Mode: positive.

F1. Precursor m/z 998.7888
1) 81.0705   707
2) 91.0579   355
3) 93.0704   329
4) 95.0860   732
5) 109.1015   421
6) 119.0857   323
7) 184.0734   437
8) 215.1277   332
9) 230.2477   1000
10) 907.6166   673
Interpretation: By mass alone: 109.1015 C8H13+, 95.0860 C7H11+, 93.0704 C7H9+, 81.0705 C6H9+. Energy setting: 25.

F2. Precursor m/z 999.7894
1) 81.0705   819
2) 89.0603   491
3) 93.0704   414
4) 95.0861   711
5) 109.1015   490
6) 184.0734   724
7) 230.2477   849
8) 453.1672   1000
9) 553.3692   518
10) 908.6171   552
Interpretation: By mass alone: 109.1015 C8H13+, 95.0861 C7H11+, 93.0704 C7H9+, 89.0603 C4H9O2+, 81.0705 C6H9+. Energy setting: 25.

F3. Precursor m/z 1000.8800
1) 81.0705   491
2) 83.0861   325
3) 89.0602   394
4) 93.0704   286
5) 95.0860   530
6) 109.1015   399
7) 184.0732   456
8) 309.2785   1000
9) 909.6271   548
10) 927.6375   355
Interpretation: By mass alone: 109.1015 C8H13+, 95.0860 C7H11+, 93.0704 C7H9+, 89.0602 C4H9O2+, 83.0861 C6H11+, 81.0705 C6H9+. Energy setting: 25.

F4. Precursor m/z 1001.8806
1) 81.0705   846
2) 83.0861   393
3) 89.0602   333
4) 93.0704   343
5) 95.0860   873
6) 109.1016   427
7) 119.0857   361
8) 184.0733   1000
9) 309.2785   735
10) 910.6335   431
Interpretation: By mass alone: 109.1016 C8H13+, 95.0860 C7H11+, 93.0704 C7H9+, 89.0602 C4H9O2+, 83.0861 C6H11+, 81.0705 C6H9+. Energy setting: 25.

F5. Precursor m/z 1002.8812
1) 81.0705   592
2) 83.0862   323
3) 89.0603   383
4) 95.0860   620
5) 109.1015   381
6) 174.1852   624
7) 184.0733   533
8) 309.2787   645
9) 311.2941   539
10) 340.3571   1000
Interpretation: By mass alone: 109.1015 C8H13+, 95.0860 C7H11+, 89.0603 C4H9O2+, 83.0862 C6H11+, 81.0705 C6H9+. Energy setting: 25.

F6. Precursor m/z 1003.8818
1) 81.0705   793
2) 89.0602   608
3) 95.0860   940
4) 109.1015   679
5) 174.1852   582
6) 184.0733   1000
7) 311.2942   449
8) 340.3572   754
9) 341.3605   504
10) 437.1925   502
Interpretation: By mass alone: 109.1015 C8H13+, 95.0860 C7H11+, 89.0602 C4H9O2+, 81.0705 C6H9+. Energy setting: 25.

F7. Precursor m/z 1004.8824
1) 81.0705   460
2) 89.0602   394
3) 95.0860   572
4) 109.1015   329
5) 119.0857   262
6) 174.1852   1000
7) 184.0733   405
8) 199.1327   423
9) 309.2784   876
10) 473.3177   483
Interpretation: By mass alone: 109.1015 C8H13+, 95.0860 C7H11+, 89.0602 C4H9O2+, 81.0705 C6H9+. Energy setting: 25.

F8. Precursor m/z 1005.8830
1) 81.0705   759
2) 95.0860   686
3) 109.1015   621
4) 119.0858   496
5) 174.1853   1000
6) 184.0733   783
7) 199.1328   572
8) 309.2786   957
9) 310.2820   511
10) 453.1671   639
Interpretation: By mass alone: 109.1015 C8H13+, 95.0860 C7H11+, 81.0705 C6H9+. Energy setting: 25.

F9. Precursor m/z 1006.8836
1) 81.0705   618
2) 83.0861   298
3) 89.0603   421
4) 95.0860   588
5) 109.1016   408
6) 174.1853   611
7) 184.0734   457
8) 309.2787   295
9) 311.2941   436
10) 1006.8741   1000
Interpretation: By mass alone: 109.1016 C8H13+, 95.0860 C7H11+, 89.0603 C4H9O2+, 83.0861 C6H11+, 81.0705 C6H9+. Energy setting: 25.

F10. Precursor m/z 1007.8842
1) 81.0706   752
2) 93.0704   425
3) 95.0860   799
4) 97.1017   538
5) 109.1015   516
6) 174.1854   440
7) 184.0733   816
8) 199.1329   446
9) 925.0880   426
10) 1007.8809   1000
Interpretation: By mass alone: 109.1015 C8H13+, 97.1017 C7H13+, 95.0860 C7H11+, 93.0704 C7H9+, 81.0706 C6H9+. Energy setting: 25.

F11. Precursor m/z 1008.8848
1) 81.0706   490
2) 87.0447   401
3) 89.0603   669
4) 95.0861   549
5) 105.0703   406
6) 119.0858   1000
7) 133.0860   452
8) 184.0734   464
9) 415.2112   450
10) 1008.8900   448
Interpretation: By mass alone: 105.0703 C8H9+, 95.0861 C7H11+, 89.0603 C4H9O2+, 87.0447 C4H7O2+, 81.0706 C6H9+. Energy setting: 25.

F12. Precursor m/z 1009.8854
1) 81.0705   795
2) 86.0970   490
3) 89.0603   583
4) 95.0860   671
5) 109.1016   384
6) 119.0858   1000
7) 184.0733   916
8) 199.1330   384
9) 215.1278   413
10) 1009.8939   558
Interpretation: By mass alone: 109.1016 C8H13+, 95.0860 C7H11+, 89.0603 C4H9O2+, 86.0970 C5H12N+, 81.0705 C6H9+. Energy setting: 25.

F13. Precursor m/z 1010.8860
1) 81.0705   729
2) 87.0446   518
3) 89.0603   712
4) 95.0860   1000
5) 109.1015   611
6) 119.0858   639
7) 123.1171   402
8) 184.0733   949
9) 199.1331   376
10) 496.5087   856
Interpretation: By mass alone: 109.1015 C8H13+, 95.0860 C7H11+, 89.0603 C4H9O2+, 87.0446 C4H7O2+, 81.0705 C6H9+. Energy setting: 25.

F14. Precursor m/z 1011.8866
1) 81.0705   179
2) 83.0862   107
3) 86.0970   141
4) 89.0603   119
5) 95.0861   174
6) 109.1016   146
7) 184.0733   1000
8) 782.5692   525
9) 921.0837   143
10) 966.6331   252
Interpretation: By mass alone: 109.1016 C8H13+, 95.0861 C7H11+, 89.0603 C4H9O2+, 86.0970 C5H12N+, 83.0862 C6H11+, 81.0705 C6H9+. Energy setting: 25.

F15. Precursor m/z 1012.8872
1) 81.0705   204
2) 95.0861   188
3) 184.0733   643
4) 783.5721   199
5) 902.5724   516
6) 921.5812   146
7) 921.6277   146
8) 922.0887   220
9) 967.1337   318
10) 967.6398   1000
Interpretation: By mass alone: 95.0861 C7H11+, 81.0705 C6H9+. Energy setting: 25.

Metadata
Source: Mus musculus
Mass spectrometer: Thermo Q Exactive Plus Orbitrap
Dose: 100 mg/kg body weight weekly
Material: liver
Time: 12 weeks
Treatment: 50 nm polystyrene nanoplastic
This injection: condition: 50 nm; sample source: Liver
Project: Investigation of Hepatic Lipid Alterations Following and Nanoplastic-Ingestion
